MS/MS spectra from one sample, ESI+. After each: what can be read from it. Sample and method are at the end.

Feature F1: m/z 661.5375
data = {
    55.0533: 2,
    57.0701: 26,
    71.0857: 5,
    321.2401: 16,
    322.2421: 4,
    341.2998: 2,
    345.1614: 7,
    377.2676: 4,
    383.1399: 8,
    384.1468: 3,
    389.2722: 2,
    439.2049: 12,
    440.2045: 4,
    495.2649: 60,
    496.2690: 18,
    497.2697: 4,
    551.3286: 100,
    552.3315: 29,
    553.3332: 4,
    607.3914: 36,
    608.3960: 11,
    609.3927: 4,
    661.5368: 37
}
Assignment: Best ion formula, uncertain: C39H74NaO6+. A better scan would help confirm this. Much of the strong signal is not assigned to this ion. It comes off at 12.2 min.

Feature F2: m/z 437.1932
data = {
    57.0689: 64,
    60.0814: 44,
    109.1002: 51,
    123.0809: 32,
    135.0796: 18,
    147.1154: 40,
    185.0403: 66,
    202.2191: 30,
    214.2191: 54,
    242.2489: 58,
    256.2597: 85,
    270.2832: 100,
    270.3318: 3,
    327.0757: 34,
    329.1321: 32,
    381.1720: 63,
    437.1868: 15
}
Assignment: Best ion formula, uncertain: C24H30NaO6+. A better scan would help confirm this. Much of the strong signal is not assigned to this ion. It comes off at 12.2 min.

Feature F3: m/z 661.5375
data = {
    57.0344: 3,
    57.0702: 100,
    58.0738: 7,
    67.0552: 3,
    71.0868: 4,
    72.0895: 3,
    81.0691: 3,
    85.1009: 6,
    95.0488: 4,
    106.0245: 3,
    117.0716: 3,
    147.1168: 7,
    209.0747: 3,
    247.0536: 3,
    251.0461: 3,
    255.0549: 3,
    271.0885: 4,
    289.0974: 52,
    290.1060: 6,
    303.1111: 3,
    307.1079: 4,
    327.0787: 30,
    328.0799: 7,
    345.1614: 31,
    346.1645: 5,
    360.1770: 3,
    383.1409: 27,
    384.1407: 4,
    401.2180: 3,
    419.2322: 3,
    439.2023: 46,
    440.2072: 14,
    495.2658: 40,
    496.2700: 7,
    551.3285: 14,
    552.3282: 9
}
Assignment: Best ion formula, uncertain: C39H74NaO6+. A better scan would help confirm this. It comes off at 12.2 min.

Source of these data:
Source: Tunicata
Mass spectrometer: 6545 Q-TOF LC/MS
Preparation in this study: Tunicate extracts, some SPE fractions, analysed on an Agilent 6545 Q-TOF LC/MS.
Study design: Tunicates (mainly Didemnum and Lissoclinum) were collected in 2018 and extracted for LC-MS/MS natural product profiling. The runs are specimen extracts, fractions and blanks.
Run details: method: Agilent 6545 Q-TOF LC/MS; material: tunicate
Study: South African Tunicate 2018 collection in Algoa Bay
Tags: tunicate, Didemnum, lissoclinum, Proteobacteria, Natural Product, South African
